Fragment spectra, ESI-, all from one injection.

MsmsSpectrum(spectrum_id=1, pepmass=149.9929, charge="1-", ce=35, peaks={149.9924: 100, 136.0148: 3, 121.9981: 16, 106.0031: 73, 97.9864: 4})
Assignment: Mass differences fit CO to 121.9981, CO2 to 106.0031. Eluted at 1041 s.

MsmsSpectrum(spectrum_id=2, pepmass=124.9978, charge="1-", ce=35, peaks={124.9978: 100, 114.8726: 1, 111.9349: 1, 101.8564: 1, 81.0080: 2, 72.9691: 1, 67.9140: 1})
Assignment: Reads as inorganic or metal-containing ion. Estimated probability 0.65. Eluted at 1010 s.

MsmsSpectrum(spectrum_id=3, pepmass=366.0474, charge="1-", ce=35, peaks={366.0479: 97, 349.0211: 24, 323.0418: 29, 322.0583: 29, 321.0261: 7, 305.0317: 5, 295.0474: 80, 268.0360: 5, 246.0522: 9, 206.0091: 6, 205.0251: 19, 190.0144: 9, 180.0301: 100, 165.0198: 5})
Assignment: Mass differences fit NH3 to 349.0211, HNCO to 323.0418, CO2 to 322.0583. Tentative formulas, best first: C15H13ClN3O6- (score 0.18, explains 100%). Eluted at 1040 s.

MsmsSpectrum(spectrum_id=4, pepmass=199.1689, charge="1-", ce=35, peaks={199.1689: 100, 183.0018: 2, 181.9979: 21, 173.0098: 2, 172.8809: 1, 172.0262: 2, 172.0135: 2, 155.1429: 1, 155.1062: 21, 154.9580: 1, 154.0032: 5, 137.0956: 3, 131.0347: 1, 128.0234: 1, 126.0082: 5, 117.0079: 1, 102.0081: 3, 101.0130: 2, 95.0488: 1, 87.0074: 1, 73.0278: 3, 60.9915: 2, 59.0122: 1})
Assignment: Small ions: 73.0278 C3H5O2-, 59.0122 C2H3O2-. Eluted at 1006 s.

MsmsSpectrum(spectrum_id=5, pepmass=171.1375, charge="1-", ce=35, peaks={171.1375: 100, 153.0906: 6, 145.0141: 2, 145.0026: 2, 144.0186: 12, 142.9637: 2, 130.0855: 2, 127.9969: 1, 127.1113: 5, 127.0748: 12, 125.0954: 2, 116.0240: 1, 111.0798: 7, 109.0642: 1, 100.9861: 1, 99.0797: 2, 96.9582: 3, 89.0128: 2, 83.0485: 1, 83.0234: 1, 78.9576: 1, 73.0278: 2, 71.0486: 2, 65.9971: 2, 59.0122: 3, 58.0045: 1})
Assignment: Mass differences fit C2H6O to 125.0954. Small ions: 73.0278 C3H5O2-, 59.0122 C2H3O2-. Eluted at 1038 s.

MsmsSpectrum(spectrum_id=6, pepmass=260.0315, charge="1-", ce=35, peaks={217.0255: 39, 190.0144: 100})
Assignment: Mass differences fit HNCO to 217.0255. Tentative formulas, best first: C9H11NO6P- (score 0.73, explains 91%). If right, neutral C9H12NO6P, [M-H]-. Eluted at 1012 s.

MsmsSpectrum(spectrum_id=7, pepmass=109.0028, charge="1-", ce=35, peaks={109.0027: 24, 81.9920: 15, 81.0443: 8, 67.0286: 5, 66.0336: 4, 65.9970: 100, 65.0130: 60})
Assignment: Mass differences fit HCN to 81.9920, HNCO to 65.9970, CO2 to 65.0130. Eluted at 1012 s.

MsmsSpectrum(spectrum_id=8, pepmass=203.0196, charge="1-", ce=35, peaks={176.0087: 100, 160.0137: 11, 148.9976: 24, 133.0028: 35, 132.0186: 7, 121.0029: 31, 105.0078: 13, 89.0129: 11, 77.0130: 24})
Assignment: Mass differences fit HCN to 176.0087, HNCO to 160.0137. Eluted at 1040 s.

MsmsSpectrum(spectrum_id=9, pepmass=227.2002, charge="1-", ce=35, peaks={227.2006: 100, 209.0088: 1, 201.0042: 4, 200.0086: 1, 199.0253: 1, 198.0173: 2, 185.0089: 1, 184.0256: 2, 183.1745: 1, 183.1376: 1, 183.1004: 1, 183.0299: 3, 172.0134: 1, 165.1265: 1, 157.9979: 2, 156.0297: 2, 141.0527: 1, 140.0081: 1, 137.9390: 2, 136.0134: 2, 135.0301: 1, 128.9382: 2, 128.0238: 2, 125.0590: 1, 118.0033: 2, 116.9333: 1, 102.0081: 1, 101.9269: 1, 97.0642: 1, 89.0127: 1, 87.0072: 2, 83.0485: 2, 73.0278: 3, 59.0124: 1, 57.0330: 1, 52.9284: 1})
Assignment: Ion formula probably C14H27O2-. The call may need more than this one scan. Eluted at 1031 s.

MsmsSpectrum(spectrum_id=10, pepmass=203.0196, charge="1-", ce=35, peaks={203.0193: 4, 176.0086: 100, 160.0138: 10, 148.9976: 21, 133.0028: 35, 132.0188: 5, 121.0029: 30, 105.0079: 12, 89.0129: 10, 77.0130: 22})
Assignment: Mass differences fit HCN to 176.0086, HNCO to 160.0138. Eluted at 1016 s.

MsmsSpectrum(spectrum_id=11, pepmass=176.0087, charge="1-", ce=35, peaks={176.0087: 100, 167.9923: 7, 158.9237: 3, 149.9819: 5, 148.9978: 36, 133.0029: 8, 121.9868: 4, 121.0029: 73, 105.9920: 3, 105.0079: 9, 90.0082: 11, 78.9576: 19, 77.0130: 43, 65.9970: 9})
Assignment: Mass differences fit HCN to 148.9978, HNCO to 133.0029, C3H2O3 to 90.0082. Eluted at 1010 s.

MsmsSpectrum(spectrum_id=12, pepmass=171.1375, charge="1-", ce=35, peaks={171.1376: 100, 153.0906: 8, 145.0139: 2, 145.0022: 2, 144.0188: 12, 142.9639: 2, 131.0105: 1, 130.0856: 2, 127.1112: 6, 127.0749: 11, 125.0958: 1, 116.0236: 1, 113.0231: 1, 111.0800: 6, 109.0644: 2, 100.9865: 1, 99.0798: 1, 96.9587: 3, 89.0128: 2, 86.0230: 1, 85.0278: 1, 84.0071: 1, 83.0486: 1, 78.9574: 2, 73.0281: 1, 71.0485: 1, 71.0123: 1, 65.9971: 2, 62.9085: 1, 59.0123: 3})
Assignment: Small ions: 73.0281 C3H5O2-, 71.0123 C3H3O2-, 59.0123 C2H3O2-. The spectrum may be mixed. Eluted at 1014 s.

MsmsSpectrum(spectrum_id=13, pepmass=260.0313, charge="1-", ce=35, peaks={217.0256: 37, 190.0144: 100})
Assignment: Mass differences fit HNCO to 217.0256. Tentative formulas, best first: C9H11NO6P- (score 0.75, explains 93%). If right, neutral C9H12NO6P, [M-H]-. Eluted at 1035 s.

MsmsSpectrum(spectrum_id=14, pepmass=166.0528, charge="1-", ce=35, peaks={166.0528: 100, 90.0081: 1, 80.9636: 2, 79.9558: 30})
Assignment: Tentative formulas, best first: C5H12NO3S- (score 0.57, explains 62%). If right, neutral C5H13NO3S, [M-H]-. Eluted at 1044 s.

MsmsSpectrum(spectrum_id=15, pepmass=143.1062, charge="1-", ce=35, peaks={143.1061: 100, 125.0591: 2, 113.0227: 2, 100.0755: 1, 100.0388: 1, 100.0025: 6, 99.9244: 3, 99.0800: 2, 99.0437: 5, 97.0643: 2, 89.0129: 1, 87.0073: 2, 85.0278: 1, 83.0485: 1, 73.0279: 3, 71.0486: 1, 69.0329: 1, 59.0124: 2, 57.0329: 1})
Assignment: Mass differences fit C2H6O to 97.0643. Small ions: 73.0279 C3H5O2-, 59.0124 C2H3O2-, 57.0329 C3H5O-. Eluted at 1037 s.

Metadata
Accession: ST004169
